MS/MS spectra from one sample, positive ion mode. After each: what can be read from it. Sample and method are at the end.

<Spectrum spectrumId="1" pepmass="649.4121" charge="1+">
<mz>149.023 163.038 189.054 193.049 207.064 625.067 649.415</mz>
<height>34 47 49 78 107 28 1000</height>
<annotation>"C8H5O3+" "C9H7O3+" "C11H9O3+" "C10H9O4+" "C11H11O4+" "" "C31H62NaO12+ (precursor)"</annotation>
</Spectrum>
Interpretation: Ion formula probably C31H62NaO12+. Another ion of the same compound would help confirm this. Eluted at 1073 s.

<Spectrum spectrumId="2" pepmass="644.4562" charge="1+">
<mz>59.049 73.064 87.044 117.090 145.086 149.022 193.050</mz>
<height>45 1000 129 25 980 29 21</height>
<annotation>"C3H7O+" "C4H9O+" "C4H7O2+" "" "C7H13O3+" "" ""</annotation>
</Spectrum>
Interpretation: Ion C31H66NO12+, likely [M+NH4]+ of C31H62O12; structure open. Eluted at 1071 s.

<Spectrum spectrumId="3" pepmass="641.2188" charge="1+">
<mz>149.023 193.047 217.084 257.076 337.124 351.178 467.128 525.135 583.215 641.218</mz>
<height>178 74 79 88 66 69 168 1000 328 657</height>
<annotation>"C8H5O3+" "C8H10NaO4+" "C11H14NaO3+" "" "C15H22NaO7+" "C19H27O6+" "" "C25H26NaO11+" "" "C31H38NaO13+ (precursor)"</annotation>
</Spectrum>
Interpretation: Ion C31H38NaO13+, likely [M+Na]+ of C31H38O13; structure open. Eluted at 1024 s.

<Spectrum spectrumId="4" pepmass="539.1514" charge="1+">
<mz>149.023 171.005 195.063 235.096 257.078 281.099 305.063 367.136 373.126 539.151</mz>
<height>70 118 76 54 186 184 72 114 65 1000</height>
<annotation>"C8H5O3+" "" "C8H12NaO4+" "C13H15O4+" "C13H14NaO4+" "C12H18NaO6+" "C13H14NaO7+" "" "C18H22NaO7+" "C26H28NaO11+ (precursor)"</annotation>
</Spectrum>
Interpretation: Ion C26H28NaO11+, likely [M+Na]+ of C26H28O11; structure open. Eluted at 1023 s.
Ranked candidates for C26H28O11 [M+Na]+: O=C1OCCOCCOCCOC(=O)c2ccccc2C(=O)OCCOCCOC(=O)c2ccccc21 (in silico) (0.10) | other (0.90)

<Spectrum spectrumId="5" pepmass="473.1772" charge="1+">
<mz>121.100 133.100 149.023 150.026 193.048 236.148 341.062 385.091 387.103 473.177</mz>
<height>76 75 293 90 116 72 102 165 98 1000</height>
<annotation>"C9H13+" "C10H13+" "C8H5O3+" "" "C10H9O4+" "" "C16H14NaO7+" "" "C18H20NaO8+ loss of C5H10O" "C23H30NaO9+ (precursor)"</annotation>
</Spectrum>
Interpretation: Ion formula probably C23H30NaO9+. Eluted at 1079 s.

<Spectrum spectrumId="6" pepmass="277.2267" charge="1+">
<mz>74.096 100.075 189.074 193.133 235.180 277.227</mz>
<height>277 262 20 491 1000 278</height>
<annotation>"C4H12N+" "C5H10NO+" "" "C11H17N2O+ loss of C6H12" "C14H23N2O+ loss of C3H6" "C17H29N2O+ (precursor)"</annotation>
</Spectrum>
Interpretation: Tentatively 3-[2,6-di(propan-2-yl)phenyl]-1,1-diethylurea, CCN(CC)C(=O)Nc1c(C(C)C)cccc1C(C)C (C17H28N2O, [M+H]+). Class: Benzene and substituted derivatives. Eluted at 1018 s.
Ranked candidates for C17H28N2O [M+H]+: 3-[2,6-di(propan-2-yl)phenyl]-1,1-diethylurea, CCN(CC)C(=O)Nc1c(C(C)C)cccc1C(C)C (0.66) | other (0.34)

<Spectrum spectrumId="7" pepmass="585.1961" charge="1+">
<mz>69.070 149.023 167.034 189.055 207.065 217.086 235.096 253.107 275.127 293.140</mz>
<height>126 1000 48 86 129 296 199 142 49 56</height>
<annotation>"C5H9+" "C8H5O3+" "C8H7O4+" "C11H9O3+" "C11H11O4+" "C13H13O3+" "C13H15O4+" "C13H17O5+" "C16H19O4+" ""</annotation>
</Spectrum>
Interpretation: Ion C30H33O12+, likely [M+H]+ of C30H32O12; structure open. Class: Carboxylic acids and derivatives. Eluted at 1083 s.

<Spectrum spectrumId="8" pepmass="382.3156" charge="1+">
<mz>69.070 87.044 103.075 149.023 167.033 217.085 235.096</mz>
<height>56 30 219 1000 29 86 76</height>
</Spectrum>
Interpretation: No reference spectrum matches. No formula scored well. Fragments with one fitting formula: 103.075 C5H11O2+, 69.070 C5H9+. Eluted at 1013 s.

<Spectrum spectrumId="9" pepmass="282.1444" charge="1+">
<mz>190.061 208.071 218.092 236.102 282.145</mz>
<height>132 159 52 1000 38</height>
<annotation>"" "C9H10N3O3+ loss of C4H10O" "C11H12N3O2+ loss of C2H8O2" "C11H14N3O3+ loss of C2H6O" "C13H20N3O4+ (precursor)"</annotation>
</Spectrum>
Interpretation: Tentatively CCOC(=O)C(=CNc1cc(C)nn1C)C(=O)OCC (C13H19N3O4, [M+H]+). Eluted at 1038 s.
Ranked candidates for C13H19N3O4 [M+H]+: CCOC(=O)C(=CNc1cc(C)nn1C)C(=O)OCC (0.52) | CCOC(=O)C(=CNc1ccnn1CC)C(=O)OCC (0.06) | CCOC(=O)Nc1cc(NC(=O)OCC)c(C)nc1C (0.05) | other (0.37)

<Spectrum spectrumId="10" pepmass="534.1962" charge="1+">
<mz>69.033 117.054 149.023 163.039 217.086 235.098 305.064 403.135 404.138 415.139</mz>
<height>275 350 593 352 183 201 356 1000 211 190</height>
<annotation>"C4H5O+" "C5H9O3+" "C8H5O3+" "C9H7O3+" "C13H13O3+" "" "C15H13O7+" "" "" "C22H23O8+"</annotation>
</Spectrum>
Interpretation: Ion C26H32NO11+, likely [M+NH4]+ of C26H28O11; structure open. This scan alone may not settle the call. Eluted at 1026 s.

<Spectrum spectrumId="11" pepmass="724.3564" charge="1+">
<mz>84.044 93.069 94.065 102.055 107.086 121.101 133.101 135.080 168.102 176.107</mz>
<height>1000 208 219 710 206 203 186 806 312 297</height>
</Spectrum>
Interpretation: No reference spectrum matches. Ranked ion formulas (unconfirmed): C33H58NO14S+ (score 0.17, explains 84%). Fragments with one fitting formula: 168.102 C9H14NO2+, 135.080 C9H11O+, 133.101 C10H13+, 121.101 C9H13+, 107.086 C8H11+, 102.055 C4H8NO2+, 94.065 C6H8N+, 93.069 C7H9+, 84.044 C4H6NO+. Commonly read as 84.044 (glutamate or glutamine fragment), though other structures fit. Eluted at 1035 s.

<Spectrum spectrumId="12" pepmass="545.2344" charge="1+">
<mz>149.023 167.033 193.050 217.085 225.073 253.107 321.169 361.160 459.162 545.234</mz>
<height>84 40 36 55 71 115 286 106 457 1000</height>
<annotation>"C8H5O3+" "C8H7O4+" "C10H9O4+" "C13H13O3+" "C9H14NaO5+" "C13H17O5+" "C18H25O5+" "C18H26NaO6+" "C22H28NaO9+ loss of C5H10O" "C27H38NaO10+ (precursor)"</annotation>
</Spectrum>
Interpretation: Ion C27H38NaO10+, likely [M+Na]+ of C27H38O10; structure open. Eluted at 1049 s.

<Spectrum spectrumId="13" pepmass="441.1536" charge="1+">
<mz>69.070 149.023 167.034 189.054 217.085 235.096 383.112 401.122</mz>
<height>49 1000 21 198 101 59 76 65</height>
<annotation>"C5H9+" "C8H5O3+" "" "C11H9O3+" "C13H13O3+" "C13H15O4+" "C21H19O7+ loss of C3H6O" "C21H21O8+ loss of C3H4"</annotation>
</Spectrum>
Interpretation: Tentatively pharacine, O=C1OCCCCOC(=O)c2ccc(cc2)C(=O)OCCCCOC(=O)c2ccc1cc2 or a related isomer (C24H24O8, [M+H]+). Class: Benzene and substituted derivatives. Eluted at 1014 s.

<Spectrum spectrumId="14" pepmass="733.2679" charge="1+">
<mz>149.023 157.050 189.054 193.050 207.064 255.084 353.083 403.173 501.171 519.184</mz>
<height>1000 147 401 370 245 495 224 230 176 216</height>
<annotation>"C8H5O3+" "C7H9O4+" "C11H9O3+" "C10H9O4+" "C11H11O4+" "C10H16NaO6+" "C14H18NaO9+" "C20H28NaO7+" "C24H30NaO10+" ""</annotation>
</Spectrum>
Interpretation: Ion C34H46NaO16+, likely [M+Na]+ of C34H46O16; structure open. This scan alone may not settle the call. Eluted at 1037 s.

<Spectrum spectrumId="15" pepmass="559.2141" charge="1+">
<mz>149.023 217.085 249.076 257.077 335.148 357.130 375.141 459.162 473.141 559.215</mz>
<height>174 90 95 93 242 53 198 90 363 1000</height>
<annotation>"C8H5O3+" "C13H13O3+" "C13H13O5+" "C13H14NaO4+" "C18H23O6+" "C18H22NaO6+" "C18H24NaO7+" "C22H28NaO9+" "C22H26NaO10+ loss of C5H10O" "C27H36NaO11+ (precursor)"</annotation>
</Spectrum>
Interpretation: Ion C27H36NaO11+, likely [M+Na]+ of C27H36O11; structure open. Eluted at 1037 s.

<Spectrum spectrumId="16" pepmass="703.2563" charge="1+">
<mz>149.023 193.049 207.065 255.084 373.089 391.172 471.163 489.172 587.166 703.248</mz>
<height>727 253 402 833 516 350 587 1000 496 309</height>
<annotation>"C8H5O3+" "C10H9O4+" "C11H11O4+" "C10H16NaO6+" "C17H18NaO8+" "C19H28NaO7+" "" "C23H30NaO10+" "" "C33H44NaO15+ (precursor)"</annotation>
</Spectrum>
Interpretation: Ion C33H44NaO15+, likely [M+Na]+ of C33H44O15; structure open. Eluted at 1052 s.

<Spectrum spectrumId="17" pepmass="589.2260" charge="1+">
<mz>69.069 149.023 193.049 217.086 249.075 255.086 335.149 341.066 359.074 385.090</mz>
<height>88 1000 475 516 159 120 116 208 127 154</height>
<annotation>"C5H9+" "C8H5O3+" "C10H9O4+" "C13H13O3+" "C13H13O5+" "C12H15O6+" "C18H23O6+" "C18H13O7+" "C18H15O8+" "C20H17O8+"</annotation>
</Spectrum>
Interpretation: Ion C30H37O12+, likely [M+H]+ of C30H36O12; structure open. Eluted at 1032 s.

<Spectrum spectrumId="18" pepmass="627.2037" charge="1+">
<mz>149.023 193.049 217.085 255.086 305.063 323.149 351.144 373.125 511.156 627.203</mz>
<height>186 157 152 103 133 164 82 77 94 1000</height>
<annotation>"C8H5O3+" "C10H9O4+" "C13H13O3+" "C12H15O6+" "C13H14NaO7+" "C17H23O6+" "C18H23O7+" "C18H22NaO7+" "C25H28NaO10+" "C30H36NaO13+ (precursor)"</annotation>
</Spectrum>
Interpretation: Ion C30H36NaO13+, likely [M+Na]+ of C30H36O13; structure open. Eluted at 1027 s.

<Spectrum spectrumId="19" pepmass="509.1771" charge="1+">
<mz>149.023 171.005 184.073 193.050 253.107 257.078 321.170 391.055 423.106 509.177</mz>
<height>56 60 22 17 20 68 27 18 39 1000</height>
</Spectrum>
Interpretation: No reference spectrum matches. No formula scored well. Eluted at 1044 s.

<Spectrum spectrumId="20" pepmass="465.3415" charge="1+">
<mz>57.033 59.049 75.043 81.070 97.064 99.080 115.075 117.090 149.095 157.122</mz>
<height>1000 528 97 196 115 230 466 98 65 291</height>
<annotation>"C3H5O+" "C3H7O+" "C3H7O2+" "C6H9+" "C6H9O+" "C6H11O+" "C6H11O2+" "C6H13O2+" "C10H13O+" "C9H17O2+"</annotation>
</Spectrum>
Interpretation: Ion C24H49O8+, likely [M+H]+ of C24H48O8; structure open. Class: Organooxygen compounds. Eluted at 1010 s.
Ranked candidates: C=CCOCC(C)OCC(C)OCC(C)OCC(C)OCC(C)OCC(C)OCC(C)O as [M+H]+ (in silico) (0.16) | PPG (8), CC(O)COC(C)COC(C)COC(C)COC(C)COC(C)COC(C)COC(C)CO as [M+H-H2O]+ (0.10) | other (0.74)

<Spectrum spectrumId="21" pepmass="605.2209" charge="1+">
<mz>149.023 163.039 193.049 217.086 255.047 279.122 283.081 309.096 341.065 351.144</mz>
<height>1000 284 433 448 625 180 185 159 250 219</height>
<annotation>"C8H5O3+" "C9H7O3+" "C10H9O4+" "C13H13O3+" "" "C15H19O5+" "C13H15O7+" "C15H17O7+" "C18H13O7+" "C18H23O7+"</annotation>
</Spectrum>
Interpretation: Ion C30H37O13+, likely [M+H]+ of C30H36O13; structure open. Eluted at 1016 s.

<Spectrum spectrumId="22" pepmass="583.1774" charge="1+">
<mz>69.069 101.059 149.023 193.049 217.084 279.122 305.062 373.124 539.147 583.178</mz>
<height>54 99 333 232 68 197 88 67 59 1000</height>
<annotation>"C5H9+" "C5H9O2+" "C8H5O3+" "C10H9O4+" "C13H13O3+" "C15H19O5+" "C13H14NaO7+" "C18H22NaO7+" "" "C28H32NaO12+ (precursor)"</annotation>
</Spectrum>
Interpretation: Ion C28H32NaO12+, likely [M+Na]+ of C28H32O12; structure open. Eluted at 1030 s.

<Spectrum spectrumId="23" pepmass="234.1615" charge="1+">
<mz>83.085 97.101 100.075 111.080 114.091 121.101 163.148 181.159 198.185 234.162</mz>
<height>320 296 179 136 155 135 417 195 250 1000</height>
<annotation>"C6H11+" "C7H13+" "C5H10NO+" "C7H11O+" "C6H12NO+" "C9H13+" "" "" "C12H24NO+ loss of HCl" "C12H25ClNO+ (precursor)"</annotation>
</Spectrum>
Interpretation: Ion formula probably C12H25ClNO+. Eluted at 1007 s.

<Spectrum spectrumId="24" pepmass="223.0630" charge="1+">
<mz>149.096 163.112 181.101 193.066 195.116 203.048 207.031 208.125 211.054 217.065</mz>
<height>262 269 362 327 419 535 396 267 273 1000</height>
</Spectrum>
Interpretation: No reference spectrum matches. No formula scored well. Eluted at 1046 s.

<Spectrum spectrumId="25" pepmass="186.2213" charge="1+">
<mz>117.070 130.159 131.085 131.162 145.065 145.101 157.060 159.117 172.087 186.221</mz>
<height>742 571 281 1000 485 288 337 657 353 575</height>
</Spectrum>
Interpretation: Ion formula probably C12H28N+. Much of the strong signal is not assigned to this ion. Eluted at 1082 s.

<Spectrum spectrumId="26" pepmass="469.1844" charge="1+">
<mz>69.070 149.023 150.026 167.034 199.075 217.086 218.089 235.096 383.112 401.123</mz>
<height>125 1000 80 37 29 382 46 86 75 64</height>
<annotation>"C5H9+" "C8H5O3+" "" "" "" "C13H13O3+" "" "C13H15O4+" "C21H19O7+ loss of C5H10O" "C21H21O8+ loss of C5H8"</annotation>
</Spectrum>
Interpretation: Ion formula probably C26H29O8+. Eluted at 1041 s.

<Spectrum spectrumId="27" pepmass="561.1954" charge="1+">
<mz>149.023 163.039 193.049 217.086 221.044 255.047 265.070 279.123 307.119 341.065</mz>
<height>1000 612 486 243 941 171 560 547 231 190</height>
<annotation>"C8H5O3+" "C9H7O3+" "C10H9O4+" "C13H13O3+" "C11H9O5+" "" "C13H13O6+" "C15H19O5+" "" "C18H13O7+"</annotation>
</Spectrum>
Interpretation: Ion C28H33O12+, likely [M+H]+ of C28H32O12; structure open. Class: Carboxylic acids and derivatives. Eluted at 1031 s.

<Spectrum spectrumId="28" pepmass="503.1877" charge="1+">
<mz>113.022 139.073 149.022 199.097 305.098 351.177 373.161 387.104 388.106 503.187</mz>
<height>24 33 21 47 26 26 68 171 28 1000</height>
<annotation>"C5H5O3+" "C6H12NaO2+" "C8H5O3+" "C10H15O4+" "" "C17H28NaO6+" "C19H26NaO6+" "C18H20NaO8+" "" "C24H32NaO10+ (precursor)"</annotation>
</Spectrum>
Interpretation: Ion C24H32NaO10+, likely [M+Na]+ of C24H32O10; structure open. Class: Benzene and substituted derivatives. Eluted at 1052 s.

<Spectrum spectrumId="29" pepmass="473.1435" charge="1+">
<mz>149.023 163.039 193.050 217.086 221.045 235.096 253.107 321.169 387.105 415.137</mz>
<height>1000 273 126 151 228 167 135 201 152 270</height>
<annotation>"C8H5O3+" "C9H7O3+" "C10H9O4+" "C13H13O3+" "C11H9O5+" "C13H15O4+" "C13H17O5+" "" "" "C22H23O8+ loss of C2H2O2"</annotation>
</Spectrum>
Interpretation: Ion C24H25O10+, likely [M+H]+ of C24H24O10; structure open. Eluted at 1040 s.
Ranked candidates for C24H24O10 [M+H]+: O=C1OCCOCCOC(=O)c2ccc(cc2)C(=O)OCCOCCOC(=O)c2ccc1cc2 (0.41) | O=C1OCCOCCOC(=O)c2ccccc2C(=O)OCCOCCOC(=O)c2ccccc21 (0.10) | other (0.49)

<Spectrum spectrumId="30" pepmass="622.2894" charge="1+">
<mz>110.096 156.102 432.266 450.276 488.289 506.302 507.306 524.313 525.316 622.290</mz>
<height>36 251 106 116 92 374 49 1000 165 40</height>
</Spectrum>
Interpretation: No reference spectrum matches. No formula scored well. Losses from the precursor: H3PO4 to 524.313. Fragments with one fitting formula: 156.102 C8H14NO2+. Eluted at 1086 s.

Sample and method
Source given for the study: environmental samples
Mass spectrometer: Q Exactive
Preparation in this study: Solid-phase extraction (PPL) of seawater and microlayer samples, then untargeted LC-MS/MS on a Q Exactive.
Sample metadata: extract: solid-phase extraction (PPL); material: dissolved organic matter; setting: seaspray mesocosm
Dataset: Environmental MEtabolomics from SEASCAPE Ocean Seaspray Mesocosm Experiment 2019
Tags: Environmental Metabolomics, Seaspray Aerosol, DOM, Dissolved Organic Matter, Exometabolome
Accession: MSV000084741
